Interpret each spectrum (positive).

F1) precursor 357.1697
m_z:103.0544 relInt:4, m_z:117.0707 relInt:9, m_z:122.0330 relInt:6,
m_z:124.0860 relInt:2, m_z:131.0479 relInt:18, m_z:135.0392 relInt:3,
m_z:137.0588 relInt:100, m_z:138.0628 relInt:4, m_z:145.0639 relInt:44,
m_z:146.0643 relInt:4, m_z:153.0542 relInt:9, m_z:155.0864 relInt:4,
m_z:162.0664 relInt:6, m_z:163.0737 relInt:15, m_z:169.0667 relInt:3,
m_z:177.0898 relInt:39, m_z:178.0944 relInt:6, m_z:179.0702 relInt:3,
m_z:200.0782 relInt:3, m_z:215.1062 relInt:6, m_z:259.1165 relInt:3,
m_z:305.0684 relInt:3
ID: Likely Hexahydrocurcumin, COc1cc(CCC(=O)CC(O)CCc2ccc(O)c(OC)c2)ccc1O (C21H26O6, [M+H-H2O]+). Likely class: Diarylheptanoids. (p = 0.72). It comes off at 4.8 min.
Candidates, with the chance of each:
  Hexahydrocurcumin, COc1cc(CCC(=O)CC(O)CCc2ccc(O)c(OC)c2)ccc1O as [M+H-H2O]+, p=72%
  Gingerenone A, COc1cc(CCC=CC(=O)CCc2ccc(O)c(OC)c2)ccc1O as [M+H]+, p=4%
  other, p=24%
Fragment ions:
  215.1062 = C14H15O2+
  177.0898 = C11H13O2+
  163.0737 = C10H11O2+
  153.0542 = C8H9O3+
  145.0639 = C10H9O+
  137.0588 = C8H9O2+ (piece *Cc1ccc(O)c(OC)c1)
  131.0479 = C9H7O+

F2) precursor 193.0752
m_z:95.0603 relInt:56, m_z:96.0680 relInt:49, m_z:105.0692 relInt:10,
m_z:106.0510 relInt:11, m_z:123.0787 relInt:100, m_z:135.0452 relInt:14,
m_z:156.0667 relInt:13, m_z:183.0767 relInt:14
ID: No confident match or formula. It comes off at 5.0 min.

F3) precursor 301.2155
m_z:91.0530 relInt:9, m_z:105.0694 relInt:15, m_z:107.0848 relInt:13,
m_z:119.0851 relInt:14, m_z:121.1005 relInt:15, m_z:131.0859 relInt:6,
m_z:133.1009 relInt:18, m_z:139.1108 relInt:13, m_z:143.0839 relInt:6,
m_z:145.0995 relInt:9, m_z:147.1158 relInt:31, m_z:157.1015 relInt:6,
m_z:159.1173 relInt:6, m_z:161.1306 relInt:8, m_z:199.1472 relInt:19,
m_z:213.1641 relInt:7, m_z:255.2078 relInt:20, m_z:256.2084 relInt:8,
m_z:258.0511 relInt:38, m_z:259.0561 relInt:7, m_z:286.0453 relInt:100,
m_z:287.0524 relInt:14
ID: Best ion formula, uncertain: C20H29O2+. It comes off at 5.0 min.

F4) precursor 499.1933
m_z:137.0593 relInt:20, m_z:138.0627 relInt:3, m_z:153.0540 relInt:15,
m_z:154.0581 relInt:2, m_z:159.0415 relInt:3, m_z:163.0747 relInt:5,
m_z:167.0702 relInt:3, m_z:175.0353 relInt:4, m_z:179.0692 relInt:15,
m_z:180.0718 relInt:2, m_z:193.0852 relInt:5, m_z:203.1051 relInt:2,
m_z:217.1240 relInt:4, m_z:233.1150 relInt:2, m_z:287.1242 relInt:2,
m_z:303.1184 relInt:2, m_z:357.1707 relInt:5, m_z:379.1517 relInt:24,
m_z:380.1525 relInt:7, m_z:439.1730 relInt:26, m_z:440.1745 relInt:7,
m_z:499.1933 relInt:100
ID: Tentatively COc1cc(CCC(CC(CCc2cc(O)c(O)c(OC)c2)OC(C)=O)OC(C)=O)ccc1O (C25H32O9, [M+Na]+). (p = 0.55). It comes off at 5.5 min.
Candidates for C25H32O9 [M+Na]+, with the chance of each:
  COc1cc(CCC(CC(CCc2cc(O)c(O)c(OC)c2)OC(C)=O)OC(C)=O)ccc1O, p=55%
  other, p=45%
Fragment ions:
  499.1933 = C25H32NaO9+ (precursor)
  357.1707 = C21H25O5+
  303.1184 = C15H20NaO5+
  287.1242 = C15H20NaO4+
  203.1051 = C13H15O2+
  193.0852 = C11H13O3+
  179.0692 = C10H11O3+
  175.0353 = C8H8NaO3+
  167.0702 = C9H11O3+
  163.0747 = C10H11O2+
  159.0415 = C8H8NaO2+
  153.0540 = C8H9O3+
  137.0593 = C8H9O2+

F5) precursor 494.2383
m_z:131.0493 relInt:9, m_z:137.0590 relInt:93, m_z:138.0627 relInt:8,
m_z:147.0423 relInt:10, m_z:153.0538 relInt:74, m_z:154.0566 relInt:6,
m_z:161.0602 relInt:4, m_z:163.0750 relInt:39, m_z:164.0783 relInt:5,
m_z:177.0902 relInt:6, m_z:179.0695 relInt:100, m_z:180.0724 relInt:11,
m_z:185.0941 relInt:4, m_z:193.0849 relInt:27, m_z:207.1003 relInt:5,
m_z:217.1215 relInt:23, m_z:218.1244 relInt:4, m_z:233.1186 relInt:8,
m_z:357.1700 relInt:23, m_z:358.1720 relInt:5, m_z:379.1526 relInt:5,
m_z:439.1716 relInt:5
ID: Tentatively COc1cc(CCC(CC(CCc2cc(O)c(O)c(OC)c2)OC(C)=O)OC(C)=O)ccc1O or a related isomer (C25H32O9, [M+NH4]+). Likely class: Diarylheptanoids. (p = 0.52). It comes off at 5.6 min.
Candidates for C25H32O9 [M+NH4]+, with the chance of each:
  COc1cc(CCC(CC(CCc2cc(O)c(O)c(OC)c2)OC(C)=O)OC(C)=O)ccc1O, p=39%
  other, p=61%
Fragment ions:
  379.1526 = C23H23O5+
  357.1700 = C21H25O5+
  217.1215 = C14H17O2+
  207.1003 = C12H15O3+
  193.0849 = C11H13O3+
  179.0695 = C10H11O3+
  177.0902 = C11H13O2+
  163.0750 = C10H11O2+
  161.0602 = C10H9O2+
  153.0538 = C8H9O3+
  137.0590 = C8H9O2+
  131.0493 = C9H7O+

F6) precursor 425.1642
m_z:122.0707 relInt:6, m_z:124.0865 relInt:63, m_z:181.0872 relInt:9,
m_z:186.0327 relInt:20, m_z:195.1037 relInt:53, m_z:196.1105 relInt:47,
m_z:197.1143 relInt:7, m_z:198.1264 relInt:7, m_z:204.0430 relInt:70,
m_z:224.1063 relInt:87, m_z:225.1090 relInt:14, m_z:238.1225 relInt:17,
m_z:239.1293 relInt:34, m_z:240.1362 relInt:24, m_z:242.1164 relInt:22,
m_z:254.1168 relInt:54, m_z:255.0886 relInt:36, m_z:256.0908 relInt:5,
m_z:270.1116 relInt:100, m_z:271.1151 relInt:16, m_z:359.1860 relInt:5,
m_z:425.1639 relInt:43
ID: Ranked ion formulas (unconfirmed): C22H25N4O3S+ (score 0.26, explains 100%). It comes off at 5.6 min.

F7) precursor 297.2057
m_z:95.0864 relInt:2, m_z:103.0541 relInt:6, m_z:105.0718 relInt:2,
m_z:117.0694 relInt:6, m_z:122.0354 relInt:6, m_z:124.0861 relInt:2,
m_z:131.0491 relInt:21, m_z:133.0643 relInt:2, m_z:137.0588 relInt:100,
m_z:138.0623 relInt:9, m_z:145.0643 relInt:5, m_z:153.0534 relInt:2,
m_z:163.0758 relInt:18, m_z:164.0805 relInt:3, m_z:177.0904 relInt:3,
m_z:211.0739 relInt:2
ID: Tentatively [6]-Gingerdiol, CCCCCC(O)CC(O)CCc1ccc(O)c(OC)c1 or a related isomer (C17H28O4, [M+H]+). (p = 0.54). It comes off at 5.6 min.
Candidates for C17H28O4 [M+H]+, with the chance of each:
  [6]-Gingerdiol, CCCCCC(O)CC(O)CCc1ccc(O)c(OC)c1, p=54%
  1-(4-hydroxy-3-methoxyphenyl)-6-methylnonane-3,5-diol, CCCC(C)C(O)CC(O)CCc1ccc(O)c(OC)c1, p=6%
  1-(4-hydroxy-3-methoxyphenyl)decane-5,5-diol, CCCCCC(O)(O)CCCCc1ccc(O)c(OC)c1, p=4%
  other, p=36%
Fragment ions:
  163.0758 = C10H11O2+
  145.0643 = C10H9O+
  137.0588 = C8H9O2+
  131.0491 = C9H7O+
  117.0694 = C9H9+
  103.0541 = C8H7+

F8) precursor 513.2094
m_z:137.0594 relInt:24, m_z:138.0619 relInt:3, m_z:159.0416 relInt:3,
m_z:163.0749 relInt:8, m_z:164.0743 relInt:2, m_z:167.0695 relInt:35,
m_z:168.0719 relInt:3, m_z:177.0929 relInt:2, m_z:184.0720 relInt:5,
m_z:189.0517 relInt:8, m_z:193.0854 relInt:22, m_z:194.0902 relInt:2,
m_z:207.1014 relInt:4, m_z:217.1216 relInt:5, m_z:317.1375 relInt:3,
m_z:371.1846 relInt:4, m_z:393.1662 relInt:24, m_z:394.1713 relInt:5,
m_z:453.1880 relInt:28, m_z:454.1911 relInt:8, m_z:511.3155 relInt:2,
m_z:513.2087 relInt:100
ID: Tentatively COc1cc(CCC(CC(CCc2cc(OC)c(O)c(OC)c2)OC(C)=O)OC(C)=O)ccc1O (C26H34O9, [M+Na]+). (p = 0.65). It comes off at 5.9 min.
Candidates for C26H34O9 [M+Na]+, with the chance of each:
  COc1cc(CCC(CC(CCc2cc(OC)c(O)c(OC)c2)OC(C)=O)OC(C)=O)ccc1O, p=65%
  other, p=35%
Fragment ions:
  513.2087 = C26H34NaO9+ (precursor)
  453.1880 = C24H30NaO7+ (loss of C2H4O2)
  371.1846 = C22H27O5+
  317.1375 = C18H21O5+
  217.1216 = C14H17O2+
  207.1014 = C12H15O3+
  193.0854 = C11H13O3+
  189.0517 = C9H10NaO3+
  184.0720 = C9H12O4+•
  167.0695 = C9H11O3+
  163.0749 = C10H11O2+
  159.0416 = C8H8NaO2+
  137.0594 = C8H9O2+

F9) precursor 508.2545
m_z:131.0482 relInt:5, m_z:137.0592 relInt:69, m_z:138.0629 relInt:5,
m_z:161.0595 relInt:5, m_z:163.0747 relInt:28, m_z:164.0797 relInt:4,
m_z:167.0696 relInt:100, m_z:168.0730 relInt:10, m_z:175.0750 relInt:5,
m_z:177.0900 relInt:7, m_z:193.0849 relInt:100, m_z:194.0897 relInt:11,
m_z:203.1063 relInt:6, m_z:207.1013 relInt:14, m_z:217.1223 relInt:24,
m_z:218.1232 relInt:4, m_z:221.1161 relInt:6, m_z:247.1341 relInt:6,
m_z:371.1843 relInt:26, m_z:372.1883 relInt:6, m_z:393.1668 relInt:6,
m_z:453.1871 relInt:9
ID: Tentatively COc1cc(CCC(CC(CCc2cc(OC)c(O)c(OC)c2)OC(C)=O)OC(C)=O)ccc1O (C26H34O9, [M+NH4]+). (p = 0.55). It comes off at 5.9 min.
Candidates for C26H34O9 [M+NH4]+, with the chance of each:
  COc1cc(CCC(CC(CCc2cc(OC)c(O)c(OC)c2)OC(C)=O)OC(C)=O)ccc1O, p=55%
  other, p=45%
Fragment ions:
  393.1668 = C24H25O5+
  371.1843 = C22H27O5+
  221.1161 = C13H17O3+
  217.1223 = C14H17O2+
  207.1013 = C12H15O3+
  203.1063 = C13H15O2+
  193.0849 = C11H13O3+
  177.0900 = C11H13O2+
  175.0750 = C11H11O2+
  167.0696 = C9H11O3+
  163.0747 = C10H11O2+
  161.0595 = C10H9O2+
  137.0592 = C8H9O2+
  131.0482 = C9H7O+

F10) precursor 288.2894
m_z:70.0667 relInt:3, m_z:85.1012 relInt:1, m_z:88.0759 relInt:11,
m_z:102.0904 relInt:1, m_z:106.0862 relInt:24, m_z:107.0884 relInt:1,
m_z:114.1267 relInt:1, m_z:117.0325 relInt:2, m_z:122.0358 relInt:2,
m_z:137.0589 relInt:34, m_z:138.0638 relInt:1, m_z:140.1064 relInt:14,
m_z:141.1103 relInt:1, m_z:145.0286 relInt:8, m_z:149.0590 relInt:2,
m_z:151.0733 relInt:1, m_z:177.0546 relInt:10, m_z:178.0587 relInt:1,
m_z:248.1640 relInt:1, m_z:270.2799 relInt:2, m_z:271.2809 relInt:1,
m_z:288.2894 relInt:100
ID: Ion formula C17H38NO2+; adduct and structure open. It comes off at 6.0 min.

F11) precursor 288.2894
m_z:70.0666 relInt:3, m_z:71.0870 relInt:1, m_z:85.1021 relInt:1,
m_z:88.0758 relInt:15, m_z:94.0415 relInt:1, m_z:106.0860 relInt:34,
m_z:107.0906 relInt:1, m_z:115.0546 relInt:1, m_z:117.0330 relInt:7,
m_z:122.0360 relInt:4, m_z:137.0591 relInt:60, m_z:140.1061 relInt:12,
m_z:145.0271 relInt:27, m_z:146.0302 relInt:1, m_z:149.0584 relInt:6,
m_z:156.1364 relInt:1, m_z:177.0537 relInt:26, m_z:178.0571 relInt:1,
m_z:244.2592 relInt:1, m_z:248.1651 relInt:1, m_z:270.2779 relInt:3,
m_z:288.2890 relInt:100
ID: Ion formula C17H38NO2+; adduct and structure open. It comes off at 6.0 min.

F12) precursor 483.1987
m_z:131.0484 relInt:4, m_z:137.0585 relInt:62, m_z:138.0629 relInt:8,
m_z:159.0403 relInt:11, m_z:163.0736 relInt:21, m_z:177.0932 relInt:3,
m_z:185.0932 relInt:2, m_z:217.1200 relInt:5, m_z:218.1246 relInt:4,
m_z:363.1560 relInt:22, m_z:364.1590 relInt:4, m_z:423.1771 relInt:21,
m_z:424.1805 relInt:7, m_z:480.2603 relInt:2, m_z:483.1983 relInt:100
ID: Tentatively Diacetoxy-1,7-bis-(4-hydroxy-3-methoxy-phenyl)heptane, COc1cc(CCC(CC(CCc2ccc(O)c(OC)c2)OC(C)=O)OC(C)=O)ccc1O (C25H32O8, [M+Na]+). (p = 0.68). It comes off at 6.0 min.
Candidates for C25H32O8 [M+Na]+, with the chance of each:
  Diacetoxy-1,7-bis-(4-hydroxy-3-methoxy-phenyl)heptane, COc1cc(CCC(CC(CCc2ccc(O)c(OC)c2)OC(C)=O)OC(C)=O)ccc1O, p=68%
  other, p=32%
Fragment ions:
  483.1983 = C25H32NaO8+ (precursor)
  423.1771 = C23H28NaO6+ (loss of C2H4O2)
  217.1200 = C12H18NaO2+
  163.0736 = C8H12NaO2+
  159.0403 = C8H8NaO2+
  137.0585 = C8H9O2+
  131.0484 = C9H7O+

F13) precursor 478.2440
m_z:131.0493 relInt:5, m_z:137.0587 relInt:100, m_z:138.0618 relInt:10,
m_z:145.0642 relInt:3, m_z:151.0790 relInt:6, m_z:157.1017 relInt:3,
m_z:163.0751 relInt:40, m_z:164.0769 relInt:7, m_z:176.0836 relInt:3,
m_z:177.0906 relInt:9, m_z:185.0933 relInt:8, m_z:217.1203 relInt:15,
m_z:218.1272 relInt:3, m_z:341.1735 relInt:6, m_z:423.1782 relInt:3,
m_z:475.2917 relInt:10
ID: Tentatively Diacetoxy-1,7-bis-(4-hydroxy-3-methoxy-phenyl)heptane, COc1cc(CCC(CC(CCc2ccc(O)c(OC)c2)OC(C)=O)OC(C)=O)ccc1O (C25H32O8, [M+NH4]+). Likely class: Diarylheptanoids. (p = 0.59). It comes off at 6.0 min.
Candidates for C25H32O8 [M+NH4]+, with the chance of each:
  Diacetoxy-1,7-bis-(4-hydroxy-3-methoxy-phenyl)heptane, COc1cc(CCC(CC(CCc2ccc(O)c(OC)c2)OC(C)=O)OC(C)=O)ccc1O, p=59%
  other, p=41%
Fragment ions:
  341.1735 = C21H25O4+
  217.1203 = C14H17O2+
  177.0906 = C11H13O2+
  163.0751 = C10H11O2+
  137.0587 = C8H9O2+
  131.0493 = C9H7O+

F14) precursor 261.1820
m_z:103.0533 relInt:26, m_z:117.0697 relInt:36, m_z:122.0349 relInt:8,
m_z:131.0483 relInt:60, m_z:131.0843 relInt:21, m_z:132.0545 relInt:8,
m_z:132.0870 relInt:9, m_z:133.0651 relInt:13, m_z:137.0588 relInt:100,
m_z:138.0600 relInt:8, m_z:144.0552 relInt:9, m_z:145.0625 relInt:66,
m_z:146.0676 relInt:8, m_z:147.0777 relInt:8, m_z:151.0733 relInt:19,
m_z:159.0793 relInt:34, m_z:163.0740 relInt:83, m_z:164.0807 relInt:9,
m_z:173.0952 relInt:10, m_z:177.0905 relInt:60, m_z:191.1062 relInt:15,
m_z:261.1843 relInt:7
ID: Best ion formula, uncertain: C17H25O2+. (p = 0.80). It comes off at 6.2 min.
Candidates, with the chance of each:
  Paradol, CCCCCCCC(=O)CCc1ccc(O)c(OC)c1 as [M+H-H2O]+, p=18%
  7-methoxy-1,1,4a-trimethyl-3,4,9,9a-tetrahydro-2H-xanthene, COc1ccc2c(c1)CC1C(C)(C)CCCC1(C)O2 as [M+H]+, p=4%
  other, p=78%
Fragment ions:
  261.1843 = C17H25O2+ (precursor)
  191.1062 = C12H15O2+ (loss of C5H10)
  177.0905 = C11H13O2+ (loss of C6H12)
  173.0952 = C12H13O+ (loss of C5H12O)
  163.0740 = C10H11O2+ (loss of C7H14)
  159.0793 = C11H11O+
  137.0588 = C8H9O2+
  133.0651 = C9H9O+
  131.0843 = C10H11+
  131.0483 = C9H7O+
  117.0697 = C9H9+
  103.0533 = C8H7+

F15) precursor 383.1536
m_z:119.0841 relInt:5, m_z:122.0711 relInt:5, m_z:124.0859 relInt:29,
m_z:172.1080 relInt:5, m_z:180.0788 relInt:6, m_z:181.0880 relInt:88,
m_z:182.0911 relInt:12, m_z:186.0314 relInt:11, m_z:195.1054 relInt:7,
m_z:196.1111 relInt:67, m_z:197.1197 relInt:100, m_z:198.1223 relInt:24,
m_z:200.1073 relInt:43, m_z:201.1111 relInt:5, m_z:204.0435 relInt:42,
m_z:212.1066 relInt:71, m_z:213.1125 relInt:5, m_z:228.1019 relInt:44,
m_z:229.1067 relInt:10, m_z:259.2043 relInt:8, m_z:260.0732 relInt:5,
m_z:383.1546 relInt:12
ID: Best ion formula, uncertain: C20H23N4O2S+. (p = 0.78). It comes off at 6.3 min.
Fragment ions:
  383.1546 = C20H23N4O2S+ (precursor)
  260.0732 = C14H14NO2S+
  228.1019 = C14H14NO2+
  212.1066 = C14H14NO+
  200.1073 = C13H14NO+
  197.1197 = C14H15N+•
  186.0314 = C6H8N3O2S+
  180.0788 = C5H14N3O2S+
  172.1080 = C7H14N3O2+
  124.0859 = C6H10N3+
  122.0711 = C6H8N3+
  119.0841 = C9H11+

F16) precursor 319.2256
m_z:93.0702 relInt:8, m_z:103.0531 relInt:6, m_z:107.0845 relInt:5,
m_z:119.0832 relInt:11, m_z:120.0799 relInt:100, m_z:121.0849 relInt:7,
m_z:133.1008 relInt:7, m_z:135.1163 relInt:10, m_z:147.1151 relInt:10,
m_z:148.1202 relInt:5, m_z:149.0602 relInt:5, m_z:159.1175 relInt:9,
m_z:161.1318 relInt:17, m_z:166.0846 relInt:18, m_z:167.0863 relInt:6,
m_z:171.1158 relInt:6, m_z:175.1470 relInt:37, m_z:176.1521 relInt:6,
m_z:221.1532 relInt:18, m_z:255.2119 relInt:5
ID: By mass alone: 171.1158 C13H15+, 161.1318 C12H17+, 135.1163 C10H15+, 133.1008 C10H13+, 107.0845 C8H11+, 93.0702 C7H9+. It comes off at 6.5 min.

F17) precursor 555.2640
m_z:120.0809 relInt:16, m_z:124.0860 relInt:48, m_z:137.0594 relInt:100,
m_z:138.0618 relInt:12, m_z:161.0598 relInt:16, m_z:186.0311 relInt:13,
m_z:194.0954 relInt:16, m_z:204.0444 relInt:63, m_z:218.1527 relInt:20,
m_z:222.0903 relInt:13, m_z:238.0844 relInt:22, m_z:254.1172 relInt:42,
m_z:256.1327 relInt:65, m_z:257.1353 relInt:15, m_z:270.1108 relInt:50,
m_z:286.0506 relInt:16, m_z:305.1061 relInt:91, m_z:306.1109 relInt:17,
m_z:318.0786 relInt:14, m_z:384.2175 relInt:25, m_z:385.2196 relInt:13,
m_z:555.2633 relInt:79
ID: By mass alone: 124.0860 C6H10N3+, 120.0809 C8H10N+. It comes off at 6.5 min.

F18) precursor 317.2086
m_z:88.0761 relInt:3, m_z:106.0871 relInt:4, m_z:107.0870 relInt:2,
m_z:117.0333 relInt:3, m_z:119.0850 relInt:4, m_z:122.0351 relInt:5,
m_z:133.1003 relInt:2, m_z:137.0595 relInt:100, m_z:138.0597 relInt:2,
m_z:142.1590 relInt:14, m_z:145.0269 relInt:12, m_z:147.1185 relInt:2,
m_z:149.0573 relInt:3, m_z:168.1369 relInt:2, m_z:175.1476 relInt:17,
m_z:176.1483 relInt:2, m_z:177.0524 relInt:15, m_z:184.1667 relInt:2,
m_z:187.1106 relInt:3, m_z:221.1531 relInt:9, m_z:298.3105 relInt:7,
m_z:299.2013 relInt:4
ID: Best ion formula, uncertain: C20H29O3+. A better scan would help confirm this. (p = 0.56). It comes off at 6.8 min.
Fragment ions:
  221.1531 = C14H21O2+ (loss of C6H8O)
  175.1476 = C13H19+
  145.0269 = C9H5O2+
  137.0595 = C8H9O2+

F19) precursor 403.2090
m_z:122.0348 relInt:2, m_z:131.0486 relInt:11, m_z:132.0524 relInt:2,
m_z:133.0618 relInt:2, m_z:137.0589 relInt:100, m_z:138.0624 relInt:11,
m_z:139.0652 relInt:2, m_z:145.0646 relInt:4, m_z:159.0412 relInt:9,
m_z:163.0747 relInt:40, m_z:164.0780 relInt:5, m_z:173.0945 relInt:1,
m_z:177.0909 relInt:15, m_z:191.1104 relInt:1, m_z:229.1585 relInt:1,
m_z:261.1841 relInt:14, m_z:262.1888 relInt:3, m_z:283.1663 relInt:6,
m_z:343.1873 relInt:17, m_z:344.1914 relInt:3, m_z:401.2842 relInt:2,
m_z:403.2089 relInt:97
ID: Likely Diacetoxy-6-gingerdiol, CCCCCC(CC(CCc1ccc(O)c(OC)c1)OC(C)=O)OC(C)=O or a close isomer (C21H32O6, [M+Na]+). (p = 0.76). It comes off at 7.0 min.
Candidates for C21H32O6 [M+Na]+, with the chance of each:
  Diacetoxy-6-gingerdiol, CCCCCC(CC(CCc1ccc(O)c(OC)c1)OC(C)=O)OC(C)=O, p=76%
  other, p=24%
Fragment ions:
  403.2089 = C21H32NaO6+ (precursor)
  343.1873 = C19H28NaO4+ (loss of C2H4O2)
  261.1841 = C17H25O2+
  177.0909 = C11H13O2+
  163.0747 = C10H11O2+
  159.0412 = C8H8NaO2+
  137.0589 = C8H9O2+
  131.0486 = C9H7O+

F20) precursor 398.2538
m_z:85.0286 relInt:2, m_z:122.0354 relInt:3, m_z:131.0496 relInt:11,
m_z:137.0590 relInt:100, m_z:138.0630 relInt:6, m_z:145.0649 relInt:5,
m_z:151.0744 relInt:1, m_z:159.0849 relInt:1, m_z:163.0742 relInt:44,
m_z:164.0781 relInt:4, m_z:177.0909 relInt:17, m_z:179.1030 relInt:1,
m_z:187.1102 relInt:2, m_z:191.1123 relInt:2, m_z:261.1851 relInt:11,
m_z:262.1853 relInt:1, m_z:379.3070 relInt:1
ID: Tentatively Diacetoxy-6-gingerdiol, CCCCCC(CC(CCc1ccc(O)c(OC)c1)OC(C)=O)OC(C)=O or a related isomer (C21H32O6, [M+NH4]+). Likely class: Fatty Acyls. (p = 0.65). It comes off at 7.1 min.
Candidates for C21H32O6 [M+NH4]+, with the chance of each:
  Diacetoxy-6-gingerdiol, CCCCCC(CC(CCc1ccc(O)c(OC)c1)OC(C)=O)OC(C)=O, p=65%
  other, p=35%
Fragment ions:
  261.1851 = C17H25O2+
  177.0909 = C11H13O2+
  163.0742 = C10H11O2+
  145.0649 = C10H9O+
  137.0590 = C8H9O2+
  131.0496 = C9H7O+

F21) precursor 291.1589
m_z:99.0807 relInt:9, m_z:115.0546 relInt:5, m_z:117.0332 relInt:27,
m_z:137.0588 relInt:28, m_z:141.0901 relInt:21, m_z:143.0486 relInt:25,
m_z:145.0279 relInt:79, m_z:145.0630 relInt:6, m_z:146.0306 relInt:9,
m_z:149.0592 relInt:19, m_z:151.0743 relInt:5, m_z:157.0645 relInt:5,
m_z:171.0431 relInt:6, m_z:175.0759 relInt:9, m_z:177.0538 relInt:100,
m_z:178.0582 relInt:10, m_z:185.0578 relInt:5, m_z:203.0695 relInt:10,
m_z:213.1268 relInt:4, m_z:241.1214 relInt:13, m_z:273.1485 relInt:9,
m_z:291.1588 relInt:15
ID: Likely 1-Dehydro-[6]-gingerdione, CCCCCC(O)=CC(=O)C=Cc1ccc(O)c(OC)c1 (C17H22O4, [M+H]+). (p = 0.74). It comes off at 7.2 min.
Candidates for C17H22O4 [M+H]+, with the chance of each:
  1-Dehydro-[6]-gingerdione, CCCCCC(O)=CC(=O)C=Cc1ccc(O)c(OC)c1, p=74%
  other, p=26%
Fragment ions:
  291.1588 = C17H23O4+ (precursor)
  273.1485 = C17H21O3+ (loss of H2O)
  241.1214 = C16H17O2+ (loss of CH6O2)
  213.1268 = C15H17O+ (loss of C2H6O3)
  203.0695 = C12H11O3+ (loss of C5H12O)
  177.0538 = C10H9O3+ feruloyl acylium
  175.0759 = C11H11O2+
  157.0645 = C11H9O+
  151.0743 = C9H11O2+ (piece *C=Cc1ccc(O)c(OC)c1)
  149.0592 = C9H9O2+ (piece *C=Cc1ccc(O)c(OC)c1)
  145.0279 = C9H5O2+
  143.0486 = C10H7O+
  141.0901 = C8H13O2+ (piece *C(=O)C=C(O)CCCCC)
  137.0588 = C8H9O2+
  117.0332 = C8H5O+
  115.0546 = C9H7+
  99.0807 = C6H11O+

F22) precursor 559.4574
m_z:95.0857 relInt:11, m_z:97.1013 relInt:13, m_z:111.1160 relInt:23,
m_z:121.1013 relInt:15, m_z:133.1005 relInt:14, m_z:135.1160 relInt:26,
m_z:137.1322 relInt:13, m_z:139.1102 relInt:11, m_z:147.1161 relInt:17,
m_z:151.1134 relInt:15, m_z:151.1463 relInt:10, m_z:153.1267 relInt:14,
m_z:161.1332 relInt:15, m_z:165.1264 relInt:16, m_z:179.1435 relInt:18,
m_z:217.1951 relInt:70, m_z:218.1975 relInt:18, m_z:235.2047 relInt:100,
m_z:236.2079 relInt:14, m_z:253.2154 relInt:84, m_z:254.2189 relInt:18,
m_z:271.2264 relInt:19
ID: Best ion formula, uncertain: C32H63O7+. (p = 0.53). It comes off at 7.3 min.
Candidates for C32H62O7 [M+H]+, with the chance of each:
  O=C(O)CCCCCCCCC(O)CCCCCCOC(=O)CCCCCCCCC(O)CCCCCCO, p=7%
  O=C(O)CCCCCCCCC(CCCCCCO)OC(=O)CCCCCCCCC(O)CCCCCCO, p=6%
  other, p=87%
Fragment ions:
  271.2264 = C16H31O3+
  253.2154 = C16H29O2+
  235.2047 = C16H27O+
  217.1951 = C16H25+
  179.1435 = C12H19O+
  165.1264 = C11H17O+
  153.1267 = C10H17O+
  147.1161 = C11H15+
  139.1102 = C9H15O+
  137.1322 = C10H17+
  135.1160 = C10H15+
  133.1005 = C10H13+
  121.1013 = C9H13+
  111.1160 = C8H15+
  97.1013 = C7H13+
  95.0857 = C7H11+

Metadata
MS platform: maXis
Run type: blank
Method: C18 reverse phase UHPLC, maXis Impact HD, ESI positive, LC-MS/MS
Project: GFOP - Food - Italy - Italy plate1
Accession: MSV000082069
